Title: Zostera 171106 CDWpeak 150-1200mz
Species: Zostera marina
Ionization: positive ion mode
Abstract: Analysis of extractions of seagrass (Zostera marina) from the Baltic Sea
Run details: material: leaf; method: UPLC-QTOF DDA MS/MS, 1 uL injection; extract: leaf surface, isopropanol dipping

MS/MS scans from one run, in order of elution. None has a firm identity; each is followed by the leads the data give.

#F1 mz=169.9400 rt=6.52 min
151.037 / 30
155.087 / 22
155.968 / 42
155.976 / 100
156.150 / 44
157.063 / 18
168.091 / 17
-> Likely inorganic or metal-containing ion. A better scan would help confirm this. Estimated probability 0.77.

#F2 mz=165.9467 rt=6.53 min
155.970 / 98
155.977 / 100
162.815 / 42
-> Likely inorganic or metal-containing ion. A better scan would help confirm this. Estimated probability 0.68.

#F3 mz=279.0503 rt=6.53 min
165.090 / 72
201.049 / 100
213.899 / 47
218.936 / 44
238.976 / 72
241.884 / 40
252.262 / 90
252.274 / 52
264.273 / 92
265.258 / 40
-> Likely inorganic or metal-containing ion. A better scan would help confirm this. Estimated probability 0.77.

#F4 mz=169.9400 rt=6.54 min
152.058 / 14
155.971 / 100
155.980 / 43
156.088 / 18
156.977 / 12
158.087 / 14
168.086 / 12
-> Likely inorganic or metal-containing ion. A better scan would help confirm this. Estimated probability 0.78.

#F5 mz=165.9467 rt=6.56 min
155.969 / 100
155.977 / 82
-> Likely inorganic or metal-containing ion. A better scan would help confirm this. Estimated probability 0.65.

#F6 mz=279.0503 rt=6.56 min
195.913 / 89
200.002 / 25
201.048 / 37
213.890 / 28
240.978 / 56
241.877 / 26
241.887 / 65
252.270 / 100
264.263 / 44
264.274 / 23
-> Likely inorganic or metal-containing ion. Estimated probability 0.80.

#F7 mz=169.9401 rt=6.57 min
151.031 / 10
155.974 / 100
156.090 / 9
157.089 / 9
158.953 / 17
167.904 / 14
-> Likely inorganic or metal-containing ion. Estimated probability 0.65.

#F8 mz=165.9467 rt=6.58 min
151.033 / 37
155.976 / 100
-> Likely inorganic or metal-containing ion. A better scan would help confirm this. Estimated probability 0.65.
